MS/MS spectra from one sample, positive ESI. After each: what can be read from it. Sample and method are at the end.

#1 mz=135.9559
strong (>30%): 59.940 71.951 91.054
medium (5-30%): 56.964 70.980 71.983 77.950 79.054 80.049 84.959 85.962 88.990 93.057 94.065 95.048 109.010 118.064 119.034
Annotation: No confident match or formula. RT = 719 s

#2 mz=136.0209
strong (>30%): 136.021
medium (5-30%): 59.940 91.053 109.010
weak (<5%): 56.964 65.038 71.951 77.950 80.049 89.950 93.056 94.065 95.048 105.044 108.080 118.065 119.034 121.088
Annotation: Best ion formula, uncertain: C7H6NS+. Possibly formed in the source. RT = 729 s

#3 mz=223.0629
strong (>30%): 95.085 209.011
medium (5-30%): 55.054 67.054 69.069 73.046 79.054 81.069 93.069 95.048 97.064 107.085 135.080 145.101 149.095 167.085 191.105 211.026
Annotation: Low-mass fragments fit 135.080 C9H11O+, 107.085 C8H11+, 97.064 C6H9O+, 95.085 C7H11+, 95.048 C6H7O+, 93.069 C7H9+, 81.069 C6H9+, 79.054 C6H7+, 69.069 C5H9+, 67.054 C5H7+, 55.054 C4H7+. RT = 724 s

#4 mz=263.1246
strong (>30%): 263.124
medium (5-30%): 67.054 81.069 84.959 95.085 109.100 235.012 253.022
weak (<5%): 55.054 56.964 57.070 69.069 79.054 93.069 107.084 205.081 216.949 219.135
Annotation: Precursor loses CO2 to 219.135. Low-mass fragments fit 109.100 C8H13+, 95.085 C7H11+, 93.069 C7H9+, 81.069 C6H9+, 79.054 C6H7+, 69.069 C5H9+, 67.054 C5H7+, 57.070 C4H9+, 55.054 C4H7+. RT = 719 s

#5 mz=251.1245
strong (>30%): 59.049 [C3H7O+] 95.048 [C6H7O+] 251.124 [C12H20NaO4+ (precursor)]
medium (5-30%): 56.965 57.033 [C3H5O+] 57.069 [C4H9+] 67.054 [C5H7+] 79.054 [C6H7+] 80.947 81.069 [C6H9+] 93.069 [C7H9+] 95.085 [C7H11+] 107.085 [C8H11+] 152.062 153.069 224.991 241.022 243.001
Annotation: Best ion formula, uncertain: C12H20NaO4+. This spectrum alone may not be enough to confirm it. Confidence 0.63. RT = 724 s

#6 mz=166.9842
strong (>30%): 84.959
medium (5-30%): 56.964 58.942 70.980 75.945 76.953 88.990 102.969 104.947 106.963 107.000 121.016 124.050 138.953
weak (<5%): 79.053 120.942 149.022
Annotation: Reads as inorganic or metal-containing ion. Confidence 0.80. RT = 723 s

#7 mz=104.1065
strong (>30%): 58.065 [C3H8N+ (loss of C2H6O)] 60.080 [C3H10N+ (loss of C2H4O)] 104.106 [C5H14NO+ (precursor)]
medium (5-30%): 59.073 71.951 78.046
weak (<5%): 95.048
Annotation: Tentatively Choline, C[N+](C)(C)CCO or a related isomer (C5H14NO, [M]+). Likely class: Organonitrogen compounds. Confidence 0.62. RT = 728 s.
Ranked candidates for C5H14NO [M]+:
0.46 Choline, C[N+](C)(C)CCO
0.54 something else

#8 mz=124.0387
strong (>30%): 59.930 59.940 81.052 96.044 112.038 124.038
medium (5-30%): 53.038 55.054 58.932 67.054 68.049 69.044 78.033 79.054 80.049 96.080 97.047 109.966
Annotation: C6H6NO2+; most likely C6H5NO2 as [M+H]+. No structure assigned. RT = 729 s

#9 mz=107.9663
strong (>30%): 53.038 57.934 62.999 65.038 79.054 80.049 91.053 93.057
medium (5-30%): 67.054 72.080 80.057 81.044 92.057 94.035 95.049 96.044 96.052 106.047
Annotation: Unassigned. RT = 723 s

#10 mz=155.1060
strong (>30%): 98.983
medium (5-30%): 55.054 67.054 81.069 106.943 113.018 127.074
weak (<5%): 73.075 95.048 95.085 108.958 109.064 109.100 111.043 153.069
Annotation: C9H15O2+; most likely C9H14O2 as [M+H]+. No structure assigned. Much of the strong signal is not assigned to this ion. RT = 728 s

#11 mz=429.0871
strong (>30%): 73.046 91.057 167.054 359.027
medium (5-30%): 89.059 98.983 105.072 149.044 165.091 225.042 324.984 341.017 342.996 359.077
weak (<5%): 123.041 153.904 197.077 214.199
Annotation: Reads as siloxane background ion. Confidence 0.95. RT = 731 s

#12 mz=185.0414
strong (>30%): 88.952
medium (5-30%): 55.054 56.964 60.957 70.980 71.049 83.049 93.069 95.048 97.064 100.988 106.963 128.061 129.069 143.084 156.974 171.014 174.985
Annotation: Best ion formula, uncertain: C12H9S+. This scan alone may not settle the call. Much of the strong signal is not assigned to this ion. RT = 721 s

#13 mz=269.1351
strong (>30%): 55.054 [C4H7+] 56.965 57.070 [C4H9+] 67.054 [C5H7+] 69.069 [C5H9+] 81.069 [C6H9+] 84.959 95.085 [C7H11+] 107.084 [C8H11+] 121.063 [C8H9O+] 269.135 [C12H22NaO5+ (precursor)]
medium (5-30%): 93.069 [C7H9+] 97.065 [C6H9O+] 102.969 121.100 [C9H13+] 131.084 [C10H11+] 157.101 187.125
Annotation: Best ion formula, uncertain: C12H22NaO5+. This spectrum alone may not be enough to confirm it. Confidence 0.73. RT = 723 s

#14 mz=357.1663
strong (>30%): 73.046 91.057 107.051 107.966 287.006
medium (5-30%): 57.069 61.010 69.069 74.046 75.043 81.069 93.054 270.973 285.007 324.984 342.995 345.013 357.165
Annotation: Low-mass fragments fit 93.054 C3H9O3+, 81.069 C6H9+, 75.043 C3H7O2+, 69.069 C5H9+, 57.069 C4H9+. RT = 721 s

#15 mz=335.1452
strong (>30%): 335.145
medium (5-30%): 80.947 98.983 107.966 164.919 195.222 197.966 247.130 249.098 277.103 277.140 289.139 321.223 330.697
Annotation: Best ion formula, uncertain: C16H24NaO6+. RT = 731 s

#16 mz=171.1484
strong (>30%): 55.054 [C4H7+] 72.044 [C3H6NO+ (loss of C6H13N)] 89.070 [C3H9N2O+ (loss of C6H10)]
medium (5-30%): 79.054 [C6H7+ (loss of C3H12N2O)] 81.069 [C6H9+ (loss of C3H10N2O)] 83.085 [C6H11+ (loss of C3H8N2O)] 128.061 171.148 [C9H19N2O+ (precursor)]
weak (<5%): 56.965 69.069 [C5H9+] 92.049 94.060 128.986 143.001 143.084 156.093 157.016
Annotation: C9H19N2O+; most likely C9H18N2O as [M+H]+. No structure assigned. Confidence 0.89. RT = 729 s.
Ranked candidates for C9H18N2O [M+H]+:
0.48 3-Cyclohexyl-1,1-dimethylurea, CN(C)C(=O)NC1CCCCC1
0.52 something else

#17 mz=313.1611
strong (>30%): 57.069 [C4H9+] 71.085 [C5H11+] 85.100 [C6H13+] 299.060
medium (5-30%): 55.054 [C4H7+] 57.033 [C3H5O+] 67.054 [C5H7+] 69.069 [C5H9+] 81.069 [C6H9+] 83.085 [C6H11+] 84.959 95.085 [C7H11+] 97.100 [C7H13+] 109.100 [C8H13+] 181.083 [C8H14NaO3+] 266.998 281.051 283.029
Annotation: Best ion formula, uncertain: C14H26NaO6+. This spectrum alone may not be enough to confirm it. Confidence 0.68. RT = 718 s

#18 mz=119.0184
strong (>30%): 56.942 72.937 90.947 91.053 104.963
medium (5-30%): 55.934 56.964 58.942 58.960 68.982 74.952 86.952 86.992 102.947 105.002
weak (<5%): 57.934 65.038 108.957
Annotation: Reads as inorganic or metal-containing ion. Confidence 0.80. RT = 720 s

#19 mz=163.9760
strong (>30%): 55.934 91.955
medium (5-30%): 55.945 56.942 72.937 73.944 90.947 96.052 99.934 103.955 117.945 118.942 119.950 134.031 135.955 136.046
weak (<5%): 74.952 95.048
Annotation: Reads as inorganic or metal-containing ion. Confidence 0.80. RT = 720 s

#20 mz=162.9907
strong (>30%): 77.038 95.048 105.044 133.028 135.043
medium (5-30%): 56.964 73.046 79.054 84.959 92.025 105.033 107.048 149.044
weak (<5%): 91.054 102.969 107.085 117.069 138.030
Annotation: Probably not a sample metabolite as such: calcium adduct ion, CaC3H7O5+. Confidence 0.51. RT = 718 s

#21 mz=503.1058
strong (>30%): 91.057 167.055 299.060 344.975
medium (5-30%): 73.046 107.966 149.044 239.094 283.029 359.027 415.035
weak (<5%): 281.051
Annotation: Reads as siloxane background ion. Confidence 0.95. RT = 718 s

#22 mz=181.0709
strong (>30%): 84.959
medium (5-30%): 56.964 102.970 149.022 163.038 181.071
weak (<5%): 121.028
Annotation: Best ion formula, uncertain: C7H9N4O2+. This scan alone may not settle the call. Much of the strong signal is not assigned to this ion. RT = 723 s

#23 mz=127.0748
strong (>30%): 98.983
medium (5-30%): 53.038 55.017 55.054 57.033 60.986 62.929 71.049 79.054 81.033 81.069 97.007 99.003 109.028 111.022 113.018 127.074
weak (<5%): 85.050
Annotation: The ion is C7H11O2+. This scan alone may not settle the call. Much of the strong signal is not assigned to this ion. RT = 728 s

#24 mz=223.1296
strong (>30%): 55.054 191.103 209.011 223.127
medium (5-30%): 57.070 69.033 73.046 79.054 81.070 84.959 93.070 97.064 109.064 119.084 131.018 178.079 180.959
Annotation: Precursor loses CH4O to 191.103. Low-mass fragments fit 97.064 C6H9O+, 81.070 C6H9+, 69.033 C4H5O+, 57.070 C4H9+, 55.054 C4H7+. RT = 726 s

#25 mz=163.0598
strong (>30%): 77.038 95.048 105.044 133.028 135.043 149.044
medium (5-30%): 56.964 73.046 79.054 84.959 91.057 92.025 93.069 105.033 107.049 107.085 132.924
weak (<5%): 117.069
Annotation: Best ion formula, uncertain: C6H11O5+. This ion alone may not settle the call. RT = 725 s

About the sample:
Instrument: Orbitrap Fusion Lumos
Run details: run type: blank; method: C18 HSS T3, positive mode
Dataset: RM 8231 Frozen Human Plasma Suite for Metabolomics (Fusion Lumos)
Tags: metabolomics, reference material, plasma, high resolution, orbitrap, SRM
Accession: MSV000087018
